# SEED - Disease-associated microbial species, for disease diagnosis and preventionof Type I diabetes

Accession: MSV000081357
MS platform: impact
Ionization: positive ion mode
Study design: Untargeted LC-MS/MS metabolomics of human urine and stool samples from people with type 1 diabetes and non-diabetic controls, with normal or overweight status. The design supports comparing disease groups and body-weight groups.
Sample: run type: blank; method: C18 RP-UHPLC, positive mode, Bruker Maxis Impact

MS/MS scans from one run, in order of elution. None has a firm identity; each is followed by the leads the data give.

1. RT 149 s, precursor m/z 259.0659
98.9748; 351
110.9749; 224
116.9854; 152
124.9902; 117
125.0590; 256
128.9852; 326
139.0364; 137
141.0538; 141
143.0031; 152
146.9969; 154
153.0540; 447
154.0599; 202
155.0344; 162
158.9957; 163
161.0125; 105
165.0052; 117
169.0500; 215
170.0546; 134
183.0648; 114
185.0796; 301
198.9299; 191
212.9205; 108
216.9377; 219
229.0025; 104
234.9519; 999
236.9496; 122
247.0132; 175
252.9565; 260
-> Likely calcium adduct ion: CaC8H17N3O2S+. (p = 0.54)

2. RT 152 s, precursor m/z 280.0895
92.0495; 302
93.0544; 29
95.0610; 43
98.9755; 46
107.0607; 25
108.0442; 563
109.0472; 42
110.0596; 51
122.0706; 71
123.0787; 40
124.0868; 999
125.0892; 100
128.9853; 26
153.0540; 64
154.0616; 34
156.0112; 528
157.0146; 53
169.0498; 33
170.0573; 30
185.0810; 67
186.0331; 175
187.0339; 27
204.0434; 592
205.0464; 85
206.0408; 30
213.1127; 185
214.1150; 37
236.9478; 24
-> Reads as metal adduct ion. (p = 0.53)

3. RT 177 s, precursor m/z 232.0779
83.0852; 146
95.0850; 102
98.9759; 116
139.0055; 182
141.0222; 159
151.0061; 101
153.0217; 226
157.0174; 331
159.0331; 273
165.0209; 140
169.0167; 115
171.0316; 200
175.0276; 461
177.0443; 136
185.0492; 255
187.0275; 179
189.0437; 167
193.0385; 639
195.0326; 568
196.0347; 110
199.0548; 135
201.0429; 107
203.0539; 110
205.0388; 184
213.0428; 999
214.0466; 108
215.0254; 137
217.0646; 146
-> No confident match or formula.

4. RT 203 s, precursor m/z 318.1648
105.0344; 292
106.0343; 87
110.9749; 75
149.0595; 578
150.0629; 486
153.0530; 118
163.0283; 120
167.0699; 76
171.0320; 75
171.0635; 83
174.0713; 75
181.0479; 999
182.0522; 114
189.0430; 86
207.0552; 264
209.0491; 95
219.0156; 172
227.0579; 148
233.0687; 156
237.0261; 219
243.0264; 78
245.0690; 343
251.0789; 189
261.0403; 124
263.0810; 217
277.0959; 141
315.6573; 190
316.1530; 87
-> Ion formula probably C13H24N3O6+. This spectrum alone may not be enough to confirm it. Some main peaks are unassigned, so the spectrum may be mixed.

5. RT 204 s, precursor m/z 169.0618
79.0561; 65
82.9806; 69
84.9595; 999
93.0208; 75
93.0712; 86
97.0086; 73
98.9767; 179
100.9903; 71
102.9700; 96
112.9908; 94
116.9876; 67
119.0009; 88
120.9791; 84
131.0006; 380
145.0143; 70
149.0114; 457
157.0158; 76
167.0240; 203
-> Low-mass fragments fit 93.0712 C7H9+.

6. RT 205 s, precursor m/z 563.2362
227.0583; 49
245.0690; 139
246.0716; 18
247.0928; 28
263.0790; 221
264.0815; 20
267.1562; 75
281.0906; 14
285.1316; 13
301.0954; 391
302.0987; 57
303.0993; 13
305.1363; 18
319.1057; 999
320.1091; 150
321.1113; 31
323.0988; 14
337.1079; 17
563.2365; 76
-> Formula candidates: C29H36N2NaO8+, score 0.09.

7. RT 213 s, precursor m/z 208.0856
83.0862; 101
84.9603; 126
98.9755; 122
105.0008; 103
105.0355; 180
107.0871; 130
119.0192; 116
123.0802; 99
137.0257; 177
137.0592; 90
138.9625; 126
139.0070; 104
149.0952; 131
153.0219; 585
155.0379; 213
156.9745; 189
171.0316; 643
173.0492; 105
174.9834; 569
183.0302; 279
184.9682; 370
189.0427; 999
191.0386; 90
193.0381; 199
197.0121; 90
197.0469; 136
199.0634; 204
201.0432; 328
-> Precursor loses H2O + NH3 to 173.0492.

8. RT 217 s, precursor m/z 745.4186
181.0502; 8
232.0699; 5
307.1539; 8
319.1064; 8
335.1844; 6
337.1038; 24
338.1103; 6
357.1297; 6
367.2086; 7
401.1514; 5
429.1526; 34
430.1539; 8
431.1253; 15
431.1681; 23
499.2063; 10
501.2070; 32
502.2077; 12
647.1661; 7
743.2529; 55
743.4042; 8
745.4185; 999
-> Ion formula C32H66NaO17+; adduct and structure open. Another ion of the same compound would help confirm this.

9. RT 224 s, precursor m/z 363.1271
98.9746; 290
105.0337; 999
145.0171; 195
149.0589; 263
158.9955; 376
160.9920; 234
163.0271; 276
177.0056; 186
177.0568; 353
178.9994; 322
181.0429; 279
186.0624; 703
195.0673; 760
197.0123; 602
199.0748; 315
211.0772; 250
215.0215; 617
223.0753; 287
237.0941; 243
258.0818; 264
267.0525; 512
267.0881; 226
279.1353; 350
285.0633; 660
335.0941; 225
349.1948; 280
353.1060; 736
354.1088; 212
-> Likely calcium adduct ion: CaC18H27O3S+. (p = 0.61)

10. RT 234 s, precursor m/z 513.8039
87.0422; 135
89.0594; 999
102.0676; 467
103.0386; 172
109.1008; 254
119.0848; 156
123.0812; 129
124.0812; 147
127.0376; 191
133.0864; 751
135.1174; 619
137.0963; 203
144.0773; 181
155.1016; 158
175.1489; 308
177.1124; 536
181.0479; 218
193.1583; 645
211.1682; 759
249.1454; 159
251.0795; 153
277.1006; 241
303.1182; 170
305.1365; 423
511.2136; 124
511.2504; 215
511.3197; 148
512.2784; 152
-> Low-mass fragments fit 103.0386 C4H7O3+, 89.0594 C4H9O2+, 87.0422 C4H7O2+.

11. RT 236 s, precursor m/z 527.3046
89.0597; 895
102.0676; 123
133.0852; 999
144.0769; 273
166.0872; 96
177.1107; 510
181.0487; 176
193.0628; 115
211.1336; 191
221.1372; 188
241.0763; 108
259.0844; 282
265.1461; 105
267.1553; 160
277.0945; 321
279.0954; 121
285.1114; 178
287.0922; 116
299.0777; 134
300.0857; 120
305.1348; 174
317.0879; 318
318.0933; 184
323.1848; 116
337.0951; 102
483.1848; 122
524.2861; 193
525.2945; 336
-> Low-mass fragments fit 89.0597 C4H9O2+.

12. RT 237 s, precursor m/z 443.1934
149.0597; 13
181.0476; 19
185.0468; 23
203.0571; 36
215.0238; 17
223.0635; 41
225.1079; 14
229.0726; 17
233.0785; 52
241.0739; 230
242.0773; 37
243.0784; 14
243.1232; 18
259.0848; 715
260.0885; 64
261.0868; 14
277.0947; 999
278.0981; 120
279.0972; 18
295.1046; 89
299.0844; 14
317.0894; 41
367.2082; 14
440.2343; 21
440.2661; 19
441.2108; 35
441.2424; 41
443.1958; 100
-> Formula candidates: C22H27N4O6+, score 0.09.

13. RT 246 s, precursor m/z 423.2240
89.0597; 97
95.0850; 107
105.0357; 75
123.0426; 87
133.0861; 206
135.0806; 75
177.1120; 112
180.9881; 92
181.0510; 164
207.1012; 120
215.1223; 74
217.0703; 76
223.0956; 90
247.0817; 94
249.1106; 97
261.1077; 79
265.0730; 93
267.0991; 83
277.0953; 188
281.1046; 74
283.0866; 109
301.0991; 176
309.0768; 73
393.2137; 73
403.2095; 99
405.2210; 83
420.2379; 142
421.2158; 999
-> Low-mass fragments fit 89.0597 C4H9O2+. Formula candidates: C25H31N2O4+, score 0.09.

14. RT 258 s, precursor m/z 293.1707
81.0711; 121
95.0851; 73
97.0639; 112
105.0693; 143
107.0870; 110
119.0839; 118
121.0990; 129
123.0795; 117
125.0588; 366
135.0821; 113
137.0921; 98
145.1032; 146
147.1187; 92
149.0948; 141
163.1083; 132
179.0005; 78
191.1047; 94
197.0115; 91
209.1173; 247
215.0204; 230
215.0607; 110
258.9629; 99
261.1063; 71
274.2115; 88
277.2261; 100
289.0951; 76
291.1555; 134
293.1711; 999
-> Low-mass fragments fit 107.0870 C8H11+, 81.0711 C6H9+.

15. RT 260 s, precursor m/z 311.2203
81.0692; 139 <C6H9+>
91.0555; 120 <C7H7+>
95.0511; 118 <C6H7O+>
95.0845; 151 <C7H11+>
99.0400; 137
99.0800; 129 <C6H11O+>
105.0331; 400 <C7H5O+>
105.0692; 124 <C8H9+>
107.0850; 164 <C8H11+>
119.0852; 147 <C9H11+>
121.0983; 137
123.0787; 158
125.0594; 296 <C7H9O2+>
125.0969; 174 <C8H13O+>
127.1119; 216 <C8H15O+>
135.0793; 114 <C9H11O+>
137.0960; 174 <C9H13O+>
147.1145; 155
149.0578; 999
149.0958; 230 <C10H13O+>
155.1070; 118 <C9H15O2+>
163.1113; 116 <C11H15O+>
189.1250; 122
191.1010; 157
207.1369; 139 <C13H19O2+>
209.1176; 300 <C12H17O3+>
273.0980; 172
309.1647; 205
-> Ion formula probably C18H31O4+. (p = 0.59)

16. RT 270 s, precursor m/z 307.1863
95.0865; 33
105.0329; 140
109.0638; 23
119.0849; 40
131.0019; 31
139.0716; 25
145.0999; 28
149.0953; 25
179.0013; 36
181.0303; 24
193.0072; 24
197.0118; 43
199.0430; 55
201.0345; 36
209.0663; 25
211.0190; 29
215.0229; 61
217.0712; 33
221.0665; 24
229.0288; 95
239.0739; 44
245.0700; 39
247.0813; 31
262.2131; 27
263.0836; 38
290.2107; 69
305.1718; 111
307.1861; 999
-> Low-mass fragments fit 95.0865 C7H11+.

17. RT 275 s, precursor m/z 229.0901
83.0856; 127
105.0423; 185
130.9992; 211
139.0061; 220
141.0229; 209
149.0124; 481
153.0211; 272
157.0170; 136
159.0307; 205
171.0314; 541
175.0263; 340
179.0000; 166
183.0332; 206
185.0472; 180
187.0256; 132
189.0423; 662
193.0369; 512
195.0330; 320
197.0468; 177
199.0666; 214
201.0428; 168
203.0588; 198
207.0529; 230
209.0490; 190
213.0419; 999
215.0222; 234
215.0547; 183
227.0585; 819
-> Low-mass fragments fit 83.0856 C6H11+.

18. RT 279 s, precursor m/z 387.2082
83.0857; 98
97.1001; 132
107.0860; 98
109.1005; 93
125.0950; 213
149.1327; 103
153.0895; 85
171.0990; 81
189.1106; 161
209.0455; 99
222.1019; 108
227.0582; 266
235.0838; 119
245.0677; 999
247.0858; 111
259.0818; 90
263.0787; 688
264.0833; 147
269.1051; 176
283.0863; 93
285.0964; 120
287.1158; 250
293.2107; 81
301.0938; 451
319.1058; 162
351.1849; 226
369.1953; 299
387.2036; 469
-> Precursor loses H2O to 369.1953, 2 H2O to 351.1849. Low-mass fragments fit 97.1001 C7H13+, 83.0857 C6H11+. Formula candidates: C16H37O6P2+, score 0.27.

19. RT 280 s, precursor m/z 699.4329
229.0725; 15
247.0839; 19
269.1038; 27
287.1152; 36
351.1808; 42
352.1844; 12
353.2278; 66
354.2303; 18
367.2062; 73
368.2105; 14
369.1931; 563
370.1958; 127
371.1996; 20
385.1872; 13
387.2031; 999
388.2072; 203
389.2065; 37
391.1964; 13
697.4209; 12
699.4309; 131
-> Formula candidates: C37H63O12+, score 0.20.
